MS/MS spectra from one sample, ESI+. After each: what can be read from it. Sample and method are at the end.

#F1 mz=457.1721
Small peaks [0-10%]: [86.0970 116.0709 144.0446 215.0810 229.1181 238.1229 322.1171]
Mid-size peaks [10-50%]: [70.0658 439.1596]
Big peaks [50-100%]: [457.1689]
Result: Precursor loses H2O to 439.1596. Candidate ion formulas, none certain: C22H25N4O7+, score 0.74. The first would be C22H24N4O7 as [M+H]+. Assuming C22H25N4O7+: fragment formulas: 439.1596 C22H23N4O6+, 322.1171 C18H16N3O3+, 238.1229 C16H16NO+, 229.1181 C10H17N2O4+, 215.0810 C12H11N2O2+, 144.0446 C9H6NO+, 116.0709 C5H10NO2+, 86.0970 C5H12N+, 70.0658 C4H8N+. Elutes at 6.7 min.

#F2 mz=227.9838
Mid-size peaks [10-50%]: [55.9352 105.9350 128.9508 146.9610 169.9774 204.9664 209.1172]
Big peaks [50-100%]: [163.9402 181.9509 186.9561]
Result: Likely inorganic or metal-containing ion. Elutes at 6.7 min.

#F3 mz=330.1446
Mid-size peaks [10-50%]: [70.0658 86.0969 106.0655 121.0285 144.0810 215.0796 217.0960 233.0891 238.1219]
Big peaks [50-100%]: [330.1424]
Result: Candidate ion formulas, none certain: C17H20N3O4+, score 0.88. The first would be C17H19N3O4 as [M+H]+. Assuming C17H20N3O4+: assigned ions: 238.1219 C16H16NO+, 217.0960 C12H13N2O2+, 144.0810 C10H10N+, 121.0285 C7H5O2+, 106.0655 C7H8N+, 86.0969 C5H12N+, 70.0658 C4H8N+. Elutes at 6.8 min.

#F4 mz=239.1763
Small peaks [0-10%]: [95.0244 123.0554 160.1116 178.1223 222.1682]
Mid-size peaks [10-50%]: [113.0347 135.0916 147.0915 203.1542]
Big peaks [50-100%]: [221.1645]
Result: Tentative composition C13H23N2O2+. Elutes at 6.8 min.
Peaks:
m/z 221.1645 C13H21N2O+ (loss of H2O)
m/z 203.1542 C13H19N2+ (loss of 2 H2O)
m/z 178.1223 C11H16NO+ (loss of C2H7NO)
m/z 160.1116 C11H14N+ (loss of C2H9NO2)
m/z 135.0916 C8H11N2+
m/z 123.0554 C6H7N2O+
m/z 113.0347 C4H5N2O2+
m/z 95.0244 C4H3N2O+

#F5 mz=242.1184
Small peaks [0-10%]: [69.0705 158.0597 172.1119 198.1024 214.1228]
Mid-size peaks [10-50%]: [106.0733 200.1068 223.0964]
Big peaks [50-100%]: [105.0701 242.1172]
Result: Likely formula C15H15NO2 ([M+H]+, ion C15H16NO2+). Elutes at 6.8 min.
Peaks:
m/z 242.1172 C15H16NO2+ (precursor)
m/z 214.1228 C14H16NO+ (loss of CO)
m/z 200.1068 C13H14NO+ (loss of C2H2O)
m/z 172.1119 C12H14N+ (loss of C3H2O2)
m/z 158.0597 C10H8NO+ (loss of C5H8O)
m/z 105.0701 C8H9+
m/z 69.0705 C5H9+

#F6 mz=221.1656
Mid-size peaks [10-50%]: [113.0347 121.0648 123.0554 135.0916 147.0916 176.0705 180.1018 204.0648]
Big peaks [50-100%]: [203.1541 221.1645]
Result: Likely formula C13H20N2O ([M+H]+, ion C13H21N2O+). Elutes at 6.8 min.
Peaks:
m/z 221.1645 C13H21N2O+ (precursor)
m/z 203.1541 C13H19N2+ (loss of H2O)
m/z 147.0916 C9H11N2+ (loss of C4H10O)
m/z 135.0916 C8H11N2+ (loss of C5H10O)
m/z 123.0554 C6H7N2O+ (loss of C7H14)
m/z 121.0648 C8H9O+

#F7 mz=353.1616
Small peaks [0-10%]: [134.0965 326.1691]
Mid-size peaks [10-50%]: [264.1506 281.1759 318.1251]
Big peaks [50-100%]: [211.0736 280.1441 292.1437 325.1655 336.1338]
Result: Precursor loses NH3 to 336.1338, CO to 325.1655, H2O + NH3 to 318.1251. Candidate ion formulas, none certain: C19H21N4O3+, score 0.78. The first would be C19H20N4O3 as [M+H]+. Assuming C19H21N4O3+: peaks explained: 336.1338 C19H18N3O3+, 325.1655 C18H21N4O2+, 318.1251 C19H16N3O2+, 292.1437 C18H18N3O+, 281.1759 C17H21N4+, 280.1441 C17H18N3O+, 264.1506 C17H18N3+, 134.0965 C9H12N+. Elutes at 6.8 min.

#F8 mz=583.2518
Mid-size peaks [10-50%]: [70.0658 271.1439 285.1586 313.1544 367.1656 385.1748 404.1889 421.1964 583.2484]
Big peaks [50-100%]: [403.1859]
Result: Precursor loses C6H12O6 to 403.1859. By mass alone: 70.0658 C4H8N+. Candidate ion formulas, none certain: C27H39N2O12+, score 0.18. Elutes at 6.8 min.

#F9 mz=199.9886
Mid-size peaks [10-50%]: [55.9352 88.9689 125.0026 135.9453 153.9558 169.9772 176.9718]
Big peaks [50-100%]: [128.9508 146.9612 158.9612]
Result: Likely inorganic or metal-containing ion. Elutes at 6.9 min.

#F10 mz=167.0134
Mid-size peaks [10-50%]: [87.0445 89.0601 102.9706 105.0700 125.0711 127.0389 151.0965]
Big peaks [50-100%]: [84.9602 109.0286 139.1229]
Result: No annotation. Elutes at 6.9 min.

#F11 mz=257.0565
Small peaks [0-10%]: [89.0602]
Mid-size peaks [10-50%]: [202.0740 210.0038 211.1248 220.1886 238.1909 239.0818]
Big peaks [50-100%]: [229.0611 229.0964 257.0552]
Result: Precursor loses CO to 229.0611. By mass alone: 89.0602 C4H9O2+. Elutes at 6.9 min.

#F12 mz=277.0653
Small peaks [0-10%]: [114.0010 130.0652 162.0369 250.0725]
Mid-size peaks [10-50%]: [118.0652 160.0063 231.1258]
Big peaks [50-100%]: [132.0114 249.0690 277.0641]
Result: Likely formula C13H12N2O3S ([M+H]+, ion C13H13N2O3S+). Elutes at 6.9 min.
Peaks:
m/z 277.0641 C13H13N2O3S+ (precursor)
m/z 249.0690 C12H13N2O2S+ (loss of CO)
m/z 162.0369 C9H8NS+
m/z 160.0063 C5H6NO3S+
m/z 132.0114 C4H6NO2S+
m/z 130.0652 C9H8N+
m/z 118.0652 C8H8N+
m/z 114.0010 C4H4NOS+
Chance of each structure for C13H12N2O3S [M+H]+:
O=C(O)C1CSC(c2c[nH]c3ccccc23)C(=O)N1 (in silico) 0.09
O=C(O)C1CSC(=O)C(c2c[nH]c3ccccc23)N1 (in silico) 0.04
none of these 0.87

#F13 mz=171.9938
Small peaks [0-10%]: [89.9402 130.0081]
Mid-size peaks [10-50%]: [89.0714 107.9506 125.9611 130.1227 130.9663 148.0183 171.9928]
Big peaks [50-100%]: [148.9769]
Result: Likely inorganic or metal-containing ion. Elutes at 7.0 min.

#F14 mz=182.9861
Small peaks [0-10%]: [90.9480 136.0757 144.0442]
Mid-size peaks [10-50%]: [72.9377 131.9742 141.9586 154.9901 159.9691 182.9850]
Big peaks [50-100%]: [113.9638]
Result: Likely inorganic or metal-containing ion. Elutes at 7.0 min.

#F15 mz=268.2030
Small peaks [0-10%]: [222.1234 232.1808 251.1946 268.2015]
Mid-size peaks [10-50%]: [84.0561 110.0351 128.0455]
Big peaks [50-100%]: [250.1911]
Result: Likely formula C14H25N3O2 ([M+H]+, ion C14H26N3O2+). Elutes at 7.0 min.
Peaks:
m/z 268.2015 C14H26N3O2+ (precursor)
m/z 250.1911 C14H24N3O+ (loss of H2O)
m/z 128.0455 C4H6N3O2+
m/z 110.0351 C4H4N3O+
m/z 84.0561 C3H6N3+

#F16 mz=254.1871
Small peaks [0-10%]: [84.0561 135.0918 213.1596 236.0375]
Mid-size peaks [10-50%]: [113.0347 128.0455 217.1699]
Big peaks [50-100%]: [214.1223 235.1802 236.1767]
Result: Precursor loses H2O to 236.1767. By mass alone: 135.0918 C8H11N2+, 113.0347 C4H5N2O2+. Elutes at 7.0 min.

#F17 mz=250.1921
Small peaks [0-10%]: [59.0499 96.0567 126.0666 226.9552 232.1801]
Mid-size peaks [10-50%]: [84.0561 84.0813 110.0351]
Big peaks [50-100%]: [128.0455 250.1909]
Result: Tentative composition C14H24N3O+. Another ion of the same compound would help confirm this. Elutes at 7.0 min.
Peaks:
m/z 250.1909 C14H24N3O+ (precursor)
m/z 232.1801 C14H22N3+ (loss of H2O)
m/z 126.0666 C5H8N3O+
m/z 110.0351 C4H4N3O+
m/z 84.0813 C5H10N+
m/z 84.0561 C3H6N3+
m/z 59.0499 C3H7O+

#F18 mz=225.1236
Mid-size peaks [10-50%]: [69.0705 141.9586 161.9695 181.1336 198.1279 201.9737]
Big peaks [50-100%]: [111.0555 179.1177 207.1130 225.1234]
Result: Likely formula C11H16N2O3 ([M+H]+, ion C11H17N2O3+). Elutes at 7.1 min.
Peaks:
m/z 225.1234 C11H17N2O3+ (precursor)
m/z 207.1130 C11H15N2O2+ (loss of H2O)
m/z 181.1336 C10H17N2O+ (loss of CO2)
m/z 179.1177 C10H15N2O+ (loss of CH2O2)
m/z 111.0555 C5H7N2O+
m/z 69.0705 C5H9+

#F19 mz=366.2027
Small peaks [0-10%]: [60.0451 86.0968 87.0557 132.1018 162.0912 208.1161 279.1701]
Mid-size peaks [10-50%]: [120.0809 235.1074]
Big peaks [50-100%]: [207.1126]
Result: Likely formula C18H27N3O5 ([M+H]+, ion C18H28N3O5+). Elutes at 7.1 min.
Peaks:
m/z 279.1701 C15H23N2O3+ (loss of C3H5NO2)
m/z 235.1074 C12H15N2O3+
m/z 207.1126 C11H15N2O2+
m/z 162.0912 C10H12NO+
m/z 132.1018 C6H14NO2+
m/z 120.0809 C8H10N+
m/z 87.0557 C3H7N2O+
m/z 86.0968 C5H12N+
Chance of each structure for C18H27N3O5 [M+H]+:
Ser-Phe-Leu, CC(C)CC(NC(=O)C(Cc1ccccc1)NC(=O)C(N)CO)C(=O)O 0.20
Ser-Phe-Ile, CCC(C)C(NC(=O)C(Cc1ccccc1)NC(=O)C(N)CO)C(=O)O 0.14
none of these 0.66

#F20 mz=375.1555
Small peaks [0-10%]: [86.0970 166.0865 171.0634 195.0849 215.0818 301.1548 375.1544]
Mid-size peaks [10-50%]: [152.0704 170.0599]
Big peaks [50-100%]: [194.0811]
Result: Likely formula C19H22N2O6 ([M+H]+, ion C19H23N2O6+). Elutes at 7.1 min.
Peaks:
m/z 375.1544 C19H23N2O6+ (precursor)
m/z 194.0811 C10H12NO3+
m/z 170.0599 C11H8NO+
m/z 152.0704 C8H10NO2+
Chance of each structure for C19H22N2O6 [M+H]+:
Cc1c(C=O)[nH]c(Cc2[nH]c(C=O)c(C)c2CCC(=O)O)c1CCC(=O)O 0.46
Cc1c(Cc2[nH]c(C=O)c(CCC(=O)O)c2C)[nH]c(C=O)c1CCC(=O)O (in silico) 0.03
none of these 0.51

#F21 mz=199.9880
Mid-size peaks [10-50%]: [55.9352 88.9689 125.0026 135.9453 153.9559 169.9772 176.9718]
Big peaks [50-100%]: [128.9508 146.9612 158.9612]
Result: Likely inorganic or metal-containing ion. Elutes at 7.1 min.

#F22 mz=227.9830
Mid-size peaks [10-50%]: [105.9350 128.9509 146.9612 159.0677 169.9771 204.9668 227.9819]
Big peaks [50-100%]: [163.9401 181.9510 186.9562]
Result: Likely inorganic or metal-containing ion. Elutes at 7.1 min.

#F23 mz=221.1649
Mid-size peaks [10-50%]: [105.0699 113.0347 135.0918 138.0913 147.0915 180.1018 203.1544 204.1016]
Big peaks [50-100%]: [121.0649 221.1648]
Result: Likely formula C13H20N2O ([M+H]+, ion C13H21N2O+). Elutes at 7.1 min.
Peaks:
m/z 221.1648 C13H21N2O+ (precursor)
m/z 203.1544 C13H19N2+ (loss of H2O)
m/z 147.0915 C9H11N2+ (loss of C4H10O)
m/z 138.0913 C8H12NO+ (loss of C5H9N)
m/z 135.0918 C8H11N2+ (loss of C5H10O)
m/z 121.0649 C8H9O+
m/z 105.0699 C8H9+

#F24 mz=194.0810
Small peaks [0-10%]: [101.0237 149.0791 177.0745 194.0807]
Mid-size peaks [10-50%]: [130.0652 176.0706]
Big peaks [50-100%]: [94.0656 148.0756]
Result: [M+H]+ of C10H11NO3; best candidate, uncertain: 4-Anilino-4-oxobutanoic acid, O=C(O)CCC(=O)Nc1ccccc1. Elutes at 7.2 min.
Peaks:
m/z 194.0807 C10H12NO3+ (precursor)
m/z 176.0706 C10H10NO2+ (loss of H2O)
m/z 148.0756 C9H10NO+ (loss of CH2O2)
m/z 130.0652 C9H8N+ (loss of CH2O2 + H2O)
m/z 101.0237 C4H5O3+ (loss of C6H7N)
m/z 94.0656 C6H8N+
Chance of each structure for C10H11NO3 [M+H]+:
4-Anilino-4-oxobutanoic acid, O=C(O)CCC(=O)Nc1ccccc1 0.56
none of these 0.44

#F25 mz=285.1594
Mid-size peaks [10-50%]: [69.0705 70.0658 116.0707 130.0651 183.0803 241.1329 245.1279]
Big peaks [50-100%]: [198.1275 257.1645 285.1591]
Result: Likely formula C17H20N2O2 ([M+H]+, ion C17H21N2O2+). Elutes at 7.2 min.
Peaks:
m/z 285.1591 C17H21N2O2+ (precursor)
m/z 257.1645 C16H21N2O+ (loss of CO)
m/z 245.1279 C14H17N2O2+ (loss of C3H4)
m/z 241.1329 C15H17N2O+ (loss of C2H4O)
m/z 198.1275 C14H16N+ (loss of C3H5NO2)
m/z 183.0803 C13H11O+
m/z 130.0651 C9H8N+
m/z 116.0707 C5H10NO2+
m/z 70.0658 C4H8N+
m/z 69.0705 C5H9+

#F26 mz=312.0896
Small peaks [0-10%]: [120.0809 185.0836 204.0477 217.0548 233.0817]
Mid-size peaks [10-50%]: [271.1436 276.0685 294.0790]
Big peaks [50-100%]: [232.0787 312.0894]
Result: Precursor loses H2O to 294.0790, 2 H2O to 276.0685. Candidate ion formulas, none certain: C14H18NO5S+, score 0.58. The first would be C14H17NO5S as [M+H]+. Assuming C14H18NO5S+: fragment formulas: 294.0790 C14H16NO4S+, 276.0685 C14H14NO3S+, 232.0787 C13H14NOS+, 120.0809 C8H10N+. Elutes at 7.3 min.

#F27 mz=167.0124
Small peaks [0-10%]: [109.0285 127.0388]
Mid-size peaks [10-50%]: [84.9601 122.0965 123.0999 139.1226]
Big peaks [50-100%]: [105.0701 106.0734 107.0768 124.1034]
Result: Unassigned. Elutes at 7.3 min.

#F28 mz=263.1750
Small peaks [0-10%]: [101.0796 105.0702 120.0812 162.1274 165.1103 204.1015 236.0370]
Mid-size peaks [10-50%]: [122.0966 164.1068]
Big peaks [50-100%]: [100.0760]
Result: Tentative composition C15H23N2O2+. Elutes at 7.3 min.
Peaks:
m/z 204.1015 C12H14NO2+ (loss of C3H9N)
m/z 164.1068 C10H14NO+ (loss of C5H9NO)
m/z 162.1274 C11H16N+
m/z 122.0966 C8H12N+
m/z 105.0702 C8H9+
m/z 100.0760 C5H10NO+

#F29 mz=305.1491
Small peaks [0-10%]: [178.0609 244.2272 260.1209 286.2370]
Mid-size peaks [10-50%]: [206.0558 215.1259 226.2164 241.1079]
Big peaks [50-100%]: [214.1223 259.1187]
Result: Composition C16H21N2O4+; not identified further. This scan alone may not settle the call. Elutes at 7.3 min.

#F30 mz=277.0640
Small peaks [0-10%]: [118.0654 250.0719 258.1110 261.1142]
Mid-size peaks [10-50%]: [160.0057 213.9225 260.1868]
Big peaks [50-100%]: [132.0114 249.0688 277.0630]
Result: Precursor loses CO to 249.0688. Candidate ion formulas, none certain: C13H13N2O3S+, score 0.53. The first would be C13H12N2O3S as [M+H]+. Assuming C13H13N2O3S+: fragments: 249.0688 C12H13N2O2S+, 160.0057 C5H6NO3S+, 132.0114 C4H6NO2S+, 118.0654 C8H8N+. Elutes at 7.3 min.

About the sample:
The study covers: Maribacter ulvicola strain DSM 15366, Algoriphagus sp. PR1, Zobellia uliginosa, Labrenzia sp. 011
Preparation in this study: Cultures in marine broth; SPE extraction eluted with 20, 50 and 100% methanol; analysed by high-resolution ESI LC-MS/MS.
Sample metadata: medium: marine broth; extract: SPE with methanol steps (20, 50, 100%)
Title: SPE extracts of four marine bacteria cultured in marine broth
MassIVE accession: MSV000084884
